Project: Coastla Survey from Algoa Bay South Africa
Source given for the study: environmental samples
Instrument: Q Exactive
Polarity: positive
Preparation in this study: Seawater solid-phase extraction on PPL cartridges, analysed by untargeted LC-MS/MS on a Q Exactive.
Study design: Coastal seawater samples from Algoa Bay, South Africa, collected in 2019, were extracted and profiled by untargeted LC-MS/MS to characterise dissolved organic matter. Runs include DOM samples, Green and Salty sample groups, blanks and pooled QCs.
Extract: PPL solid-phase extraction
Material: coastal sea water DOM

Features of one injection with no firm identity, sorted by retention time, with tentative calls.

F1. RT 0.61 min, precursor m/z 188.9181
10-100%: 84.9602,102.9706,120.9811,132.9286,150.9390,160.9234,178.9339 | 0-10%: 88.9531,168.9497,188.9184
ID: Likely inorganic or metal-containing ion. Confidence 0.80.

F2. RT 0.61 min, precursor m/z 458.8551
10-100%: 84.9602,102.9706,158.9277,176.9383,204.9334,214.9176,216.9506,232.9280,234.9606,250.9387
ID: Likely inorganic or metal-containing ion. Confidence 0.80.

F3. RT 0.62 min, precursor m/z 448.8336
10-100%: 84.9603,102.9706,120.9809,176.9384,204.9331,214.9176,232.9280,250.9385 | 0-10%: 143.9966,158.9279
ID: Likely inorganic or metal-containing ion. Confidence 0.80.

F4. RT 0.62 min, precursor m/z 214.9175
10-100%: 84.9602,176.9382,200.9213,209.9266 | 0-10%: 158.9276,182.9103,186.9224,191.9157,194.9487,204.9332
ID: Likely inorganic or metal-containing ion. Confidence 0.80.

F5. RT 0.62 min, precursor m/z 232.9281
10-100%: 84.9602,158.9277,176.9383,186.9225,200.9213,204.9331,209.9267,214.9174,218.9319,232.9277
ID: Likely inorganic or metal-containing ion. Confidence 0.80.

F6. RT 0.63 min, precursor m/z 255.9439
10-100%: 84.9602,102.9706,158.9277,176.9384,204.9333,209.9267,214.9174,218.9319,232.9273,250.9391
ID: Likely inorganic or metal-containing ion. Confidence 0.80.

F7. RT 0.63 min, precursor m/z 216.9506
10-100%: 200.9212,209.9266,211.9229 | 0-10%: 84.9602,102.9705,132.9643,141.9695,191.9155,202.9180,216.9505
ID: Likely inorganic or metal-containing ion. Confidence 0.80.

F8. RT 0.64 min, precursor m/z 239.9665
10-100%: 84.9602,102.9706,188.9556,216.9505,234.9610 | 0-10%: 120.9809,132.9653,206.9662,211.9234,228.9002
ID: Likely inorganic or metal-containing ion. Confidence 0.80.

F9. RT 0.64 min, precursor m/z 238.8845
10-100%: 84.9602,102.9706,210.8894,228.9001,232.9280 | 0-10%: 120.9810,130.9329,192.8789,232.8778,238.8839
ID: Likely inorganic or metal-containing ion. Confidence 0.80.

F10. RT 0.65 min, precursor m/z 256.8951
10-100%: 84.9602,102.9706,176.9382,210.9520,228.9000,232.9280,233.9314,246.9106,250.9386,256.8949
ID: Likely inorganic or metal-containing ion. Confidence 0.80.

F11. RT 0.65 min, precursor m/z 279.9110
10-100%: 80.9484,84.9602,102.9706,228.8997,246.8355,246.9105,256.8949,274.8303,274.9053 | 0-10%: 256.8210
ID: Likely inorganic or metal-containing ion. Confidence 0.80.

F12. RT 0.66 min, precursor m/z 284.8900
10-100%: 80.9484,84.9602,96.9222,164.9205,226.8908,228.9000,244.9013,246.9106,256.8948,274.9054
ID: Likely inorganic or metal-containing ion. Confidence 0.80.

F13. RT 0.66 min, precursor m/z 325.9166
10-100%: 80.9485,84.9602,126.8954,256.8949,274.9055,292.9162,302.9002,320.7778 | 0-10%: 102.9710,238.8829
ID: Likely inorganic or metal-containing ion. Confidence 0.80.

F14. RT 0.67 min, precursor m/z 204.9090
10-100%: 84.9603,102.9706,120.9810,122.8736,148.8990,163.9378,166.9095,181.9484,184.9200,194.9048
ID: Likely inorganic or metal-containing ion. Confidence 0.80.

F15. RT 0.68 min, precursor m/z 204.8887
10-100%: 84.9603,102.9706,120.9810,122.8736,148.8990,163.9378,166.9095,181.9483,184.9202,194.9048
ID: Likely inorganic or metal-containing ion. Confidence 0.80.

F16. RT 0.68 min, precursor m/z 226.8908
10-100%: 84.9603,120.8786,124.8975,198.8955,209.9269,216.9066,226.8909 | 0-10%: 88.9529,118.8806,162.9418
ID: Likely inorganic or metal-containing ion. Confidence 0.80.

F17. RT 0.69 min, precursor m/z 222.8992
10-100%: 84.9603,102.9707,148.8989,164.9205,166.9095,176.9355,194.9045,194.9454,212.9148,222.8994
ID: Likely inorganic or metal-containing ion. Confidence 0.80.

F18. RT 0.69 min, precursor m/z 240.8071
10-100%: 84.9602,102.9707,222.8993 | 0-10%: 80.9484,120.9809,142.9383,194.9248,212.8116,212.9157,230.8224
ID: Likely inorganic or metal-containing ion. Confidence 0.65.

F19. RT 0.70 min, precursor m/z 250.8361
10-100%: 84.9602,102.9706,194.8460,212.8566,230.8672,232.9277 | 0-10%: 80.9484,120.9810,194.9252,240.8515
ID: Likely inorganic or metal-containing ion. Confidence 0.80.

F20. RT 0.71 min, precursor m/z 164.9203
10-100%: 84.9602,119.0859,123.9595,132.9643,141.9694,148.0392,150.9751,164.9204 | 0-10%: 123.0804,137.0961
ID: Likely inorganic or metal-containing ion. A better scan would help confirm this. Confidence 0.78.

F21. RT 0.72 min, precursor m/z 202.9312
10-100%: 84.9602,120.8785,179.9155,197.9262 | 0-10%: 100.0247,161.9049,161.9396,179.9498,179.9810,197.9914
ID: Likely inorganic or metal-containing ion. Confidence 0.80.

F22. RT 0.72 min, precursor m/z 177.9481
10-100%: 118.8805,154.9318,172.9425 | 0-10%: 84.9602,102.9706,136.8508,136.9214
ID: Likely inorganic or metal-containing ion. Confidence 0.80.

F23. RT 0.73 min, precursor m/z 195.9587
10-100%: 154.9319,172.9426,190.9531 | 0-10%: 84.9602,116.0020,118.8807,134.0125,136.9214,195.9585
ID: Likely inorganic or metal-containing ion. Confidence 0.80.

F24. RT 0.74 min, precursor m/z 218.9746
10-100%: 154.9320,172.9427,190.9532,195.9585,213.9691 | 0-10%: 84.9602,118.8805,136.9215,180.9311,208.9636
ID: Likely inorganic or metal-containing ion. Confidence 0.80.

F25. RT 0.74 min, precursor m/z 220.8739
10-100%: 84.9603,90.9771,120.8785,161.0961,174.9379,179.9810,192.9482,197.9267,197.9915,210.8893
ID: Likely inorganic or metal-containing ion. A better scan would help confirm this. Confidence 0.78.

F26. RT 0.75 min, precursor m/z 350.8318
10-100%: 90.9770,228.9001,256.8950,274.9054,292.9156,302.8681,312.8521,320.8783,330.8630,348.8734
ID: Likely inorganic or metal-containing ion. Confidence 0.80.

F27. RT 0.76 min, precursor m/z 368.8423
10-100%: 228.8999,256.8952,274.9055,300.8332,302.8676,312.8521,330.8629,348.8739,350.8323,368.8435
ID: Likely inorganic or metal-containing ion. Confidence 0.80.

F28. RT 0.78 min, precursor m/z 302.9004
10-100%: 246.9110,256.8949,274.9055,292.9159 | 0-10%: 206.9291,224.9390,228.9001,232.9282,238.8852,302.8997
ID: Likely inorganic or metal-containing ion. Confidence 0.80.

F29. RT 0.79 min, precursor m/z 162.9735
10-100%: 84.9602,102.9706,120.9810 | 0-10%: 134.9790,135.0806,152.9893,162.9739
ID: Likely inorganic or metal-containing ion. Confidence 0.80.

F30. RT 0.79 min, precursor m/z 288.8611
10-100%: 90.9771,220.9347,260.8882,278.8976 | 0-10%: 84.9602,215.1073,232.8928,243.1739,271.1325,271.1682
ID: Likely inorganic or metal-containing ion. Confidence 0.80.
